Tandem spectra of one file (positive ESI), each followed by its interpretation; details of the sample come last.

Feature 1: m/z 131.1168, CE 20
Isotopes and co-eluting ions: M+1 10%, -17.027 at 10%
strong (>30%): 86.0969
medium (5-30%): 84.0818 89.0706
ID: Likely formula C6H14N2O ([M+H]+, ion C6H15N2O+). Likely class: Carboxylic acids and derivatives. Estimated probability 0.87. It comes off at 1.0 min.
Structure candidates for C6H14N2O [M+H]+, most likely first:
- 2-(ethylamino)butanamide, CCNC(CC)C(N)=O: 0.05
- 2-[ethyl(methyl)amino]propanamide, CCN(C)C(C)C(N)=O: 0.05
- isoleucinamide, CCC(C)C(N)C(N)=O: 0.05
- CC(C)CC(N)C(N)=O: 0.05
- not listed: 0.80
Fragment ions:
- 89.0706 C3H9N2O+ (loss of C3H6)
- 86.0969 C5H12N+ (loss of CH3NO)
- 84.0818 C5H10N+ (loss of CH5NO)

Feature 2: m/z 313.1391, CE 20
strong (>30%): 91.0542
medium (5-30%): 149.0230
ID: [M+H]+ of C19H20O4: Benzyl butyl phthalate, CCCCOC(=O)c1ccccc1C(=O)OCc1ccccc1, or an isomer much like it. Likely class: Benzene and substituted derivatives. Estimated probability 0.96. It comes off at 1.1 min.
Structure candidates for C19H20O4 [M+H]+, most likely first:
- Benzyl butyl phthalate, CCCCOC(=O)c1ccccc1C(=O)OCc1ccccc1: 0.47
- not listed: 0.53
Fragment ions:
- 149.0230 C8H5O3+ (loss of C11H16O)
- 91.0542 C7H7+

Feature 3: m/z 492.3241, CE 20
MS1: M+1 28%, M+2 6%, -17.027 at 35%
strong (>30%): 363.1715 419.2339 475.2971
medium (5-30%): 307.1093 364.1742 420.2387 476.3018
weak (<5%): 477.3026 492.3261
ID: Likely bis(2,4-ditert-butylphenyl) hydrogen phosphate, CC(C)(C)c1ccc(OP(=O)(O)Oc2ccc(C(C)(C)C)cc2C(C)(C)C)c(C(C)(C)C)c1 (C28H43O4P, [M+NH4]+). Likely class: Organic phosphoric acids and derivatives. Estimated probability 0.71. It comes off at 1.2 min.
Structure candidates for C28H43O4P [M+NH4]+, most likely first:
- bis(2,4-ditert-butylphenyl) hydrogen phosphate, CC(C)(C)c1ccc(OP(=O)(O)Oc2ccc(C(C)(C)C)cc2C(C)(C)C)c(C(C)(C)C)c1: 0.71
- not listed: 0.29
Fragment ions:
- 492.3261 C28H47NO4P+ precursor
- 475.2971 C28H44O4P+ (loss of NH3)
- 419.2339 C24H36O4P+ (loss of C4H11N)
- 363.1715 C20H28O4P+ (loss of C8H19N)
- 307.1093 C16H20O4P+ (loss of C12H27N)

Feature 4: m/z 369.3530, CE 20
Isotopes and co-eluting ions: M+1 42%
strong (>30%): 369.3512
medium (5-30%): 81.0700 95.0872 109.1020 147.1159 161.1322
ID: Tentatively Cholesterol, CC(C)CCCC(C)C1CCC2C3CC=C4CC(O)CCC4(C)C3CCC12C or a related isomer (C27H46O, [M+H-H2O]+). Estimated probability 0.59. It comes off at 1.2 min.
Structure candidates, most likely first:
- Cholesterol, CC(C)CCCC(C)C1CCC2C3CC=C4CC(O)CCC4(C)C3CCC12C as [M+H-H2O]+: 0.10
- 5beta-cholestane-3alpha,7alpha-diol, CC(C)CCCC(C)C1CCC2C3C(O)CC4CC(O)CCC4(C)C3CCC12C as [M+H-2H2O]+: 0.03
- 5-beta-cholestan-3-beta,6-beta-diol, CC(C)CCCC(C)C1CCC2C3CC(O)C4CC(O)CCC4(C)C3CCC12C as [M+H-2H2O]+: 0.03
- not listed: 0.84
Fragment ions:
- 369.3512 C27H45+ precursor
- 161.1322 C12H17+
- 147.1159 C11H15+
- 109.1020 C8H13+
- 95.0872 C7H11+
- 81.0700 C6H9+

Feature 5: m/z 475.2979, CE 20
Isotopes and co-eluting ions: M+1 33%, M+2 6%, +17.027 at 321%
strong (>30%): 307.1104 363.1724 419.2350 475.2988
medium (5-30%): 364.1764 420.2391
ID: [M+H]+ of C28H43O4P; best candidate, uncertain: bis(2,4-ditert-butylphenyl) hydrogen phosphate, CC(C)(C)c1ccc(OP(=O)(O)Oc2ccc(C(C)(C)C)cc2C(C)(C)C)c(C(C)(C)C)c1. Likely class: Organic phosphoric acids and derivatives. Estimated probability 0.56. It comes off at 1.2 min.
Structure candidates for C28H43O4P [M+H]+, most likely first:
- bis(2,4-ditert-butylphenyl) hydrogen phosphate, CC(C)(C)c1ccc(OP(=O)(O)Oc2ccc(C(C)(C)C)cc2C(C)(C)C)c(C(C)(C)C)c1: 0.56
- not listed: 0.44
Fragment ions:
- 475.2988 C28H44O4P+ precursor
- 419.2350 C24H36O4P+ (loss of C4H8)
- 363.1724 C20H28O4P+ (loss of C8H16)
- 307.1104 C16H20O4P+ (loss of C12H24)

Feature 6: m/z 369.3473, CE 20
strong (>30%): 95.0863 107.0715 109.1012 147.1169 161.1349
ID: Composition C27H45+; not identified further. Likely class: Steroids and steroid derivatives. This scan alone may not settle the call. Estimated probability 0.95. It comes off at 1.3 min.
Fragment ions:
- 147.1169 C11H15+
- 109.1012 C8H13+
- 95.0863 C7H11+

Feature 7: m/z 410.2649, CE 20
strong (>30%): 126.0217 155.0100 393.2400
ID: Ion formula probably C19H41NO6P+. Another ion of the same compound would help confirm this. Estimated probability 0.74. It comes off at 1.5 min.
Fragment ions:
- 393.2400 C19H38O6P+ (loss of NH3)
- 155.0100 C3H8O5P+

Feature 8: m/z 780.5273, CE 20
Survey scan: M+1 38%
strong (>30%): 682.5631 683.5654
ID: Likely formula C40H77NO11S ([M+H]+, ion C40H78NO11S+). Likely class: Sphingolipids. This scan alone may not settle the call. Estimated probability 0.77. It comes off at 1.5 min.
Fragment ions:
- 682.5631 C40H76NO7+ (loss of H2O4S)

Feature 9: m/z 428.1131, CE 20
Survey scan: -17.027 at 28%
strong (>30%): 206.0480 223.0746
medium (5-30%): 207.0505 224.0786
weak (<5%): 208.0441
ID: Formula candidates: C17H22N3O8S+ (100% of fragment height). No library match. It comes off at 1.7 min.

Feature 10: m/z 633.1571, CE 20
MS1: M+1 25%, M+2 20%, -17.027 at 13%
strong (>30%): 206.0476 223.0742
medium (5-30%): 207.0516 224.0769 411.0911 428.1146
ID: Formula candidates: C28H29N2O15+ (100% of fragment height). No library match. It comes off at 1.7 min.

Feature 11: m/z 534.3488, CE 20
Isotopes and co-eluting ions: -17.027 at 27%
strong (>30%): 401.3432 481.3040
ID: Likely formula C27H48O7S ([M+NH4]+, ion C27H52NO7S+). Likely class: Steroids and steroid derivatives. This scan alone may not settle the call. Estimated probability 0.92. It comes off at 1.7 min.
Fragment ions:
- 481.3040 C27H45O5S+ (loss of 2 H2O + NH3)
- 401.3432 C24H49O2S+ (loss of C3H3NO5)

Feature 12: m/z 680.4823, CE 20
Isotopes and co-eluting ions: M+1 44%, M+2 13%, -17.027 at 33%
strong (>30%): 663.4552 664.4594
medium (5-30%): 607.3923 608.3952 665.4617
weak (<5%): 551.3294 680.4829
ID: Tentatively Tris(2,4-di-tert-butylphenyl)phosphate, CC(C)(C)c1ccc(OP(=O)(Oc2ccc(C(C)(C)C)cc2C(C)(C)C)Oc2ccc(C(C)(C)C)cc2C(C)(C)C)c(C(C)(C)C)c1 or a related isomer (C42H63O4P, [M+NH4]+). Estimated probability 0.67. It comes off at 1.8 min.
Structure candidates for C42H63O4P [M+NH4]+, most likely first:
- Tris(2,4-di-tert-butylphenyl)phosphate, CC(C)(C)c1ccc(OP(=O)(Oc2ccc(C(C)(C)C)cc2C(C)(C)C)Oc2ccc(C(C)(C)C)cc2C(C)(C)C)c(C(C)(C)C)c1: 0.33
- not listed: 0.67
Fragment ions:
- 680.4829 C42H67NO4P+ precursor
- 663.4552 C42H64O4P+ (loss of NH3)
- 607.3923 C38H56O4P+ (loss of C4H11N)

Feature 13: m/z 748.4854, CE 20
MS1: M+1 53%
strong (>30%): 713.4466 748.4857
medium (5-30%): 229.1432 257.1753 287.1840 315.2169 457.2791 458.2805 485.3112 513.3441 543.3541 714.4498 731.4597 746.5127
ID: Mass differences fit NH3 to 731.4597, H2O + NH3 to 713.4466. Formula candidates: C38H70NO13+ (91% of fragment height); C42H71NO8P+ (96% of fragment height). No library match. It comes off at 1.8 min.

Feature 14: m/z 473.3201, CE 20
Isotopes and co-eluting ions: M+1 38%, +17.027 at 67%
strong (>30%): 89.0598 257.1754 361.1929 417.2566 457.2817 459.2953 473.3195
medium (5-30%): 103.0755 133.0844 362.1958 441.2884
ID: Mass differences fit C4H8 to 417.2566. Low-mass fragments fit 89.0598 C4H9O2+. Possible markers: 89.0598 (polyethylene glycol unit). No formula scored well. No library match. It comes off at 1.8 min.

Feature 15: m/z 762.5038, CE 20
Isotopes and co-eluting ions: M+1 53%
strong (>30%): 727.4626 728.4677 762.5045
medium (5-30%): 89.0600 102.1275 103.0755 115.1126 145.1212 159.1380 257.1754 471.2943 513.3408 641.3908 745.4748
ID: Mass differences fit NH3 to 745.4748, H2O + NH3 to 727.4626. Low-mass fragments fit 102.1275 C6H16N+, 89.0600 C4H9O2+. Possible markers: 89.0600 (polyethylene glycol unit). No formula scored well. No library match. It comes off at 1.8 min.

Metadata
Organism: Homo sapiens
Instrument: Bruker Impact II QqTOF
Run details: clinical group: compensated NAFLD-related cirrhosis; material: serum; method: HILIC; SeQuant ZIC-pHILIC Column; Bruker Impact II QqTOF; chromatography: HILIC; SeQuant ZIC-pHILIC Column
Study: Cirrhosis-related metabolomics study
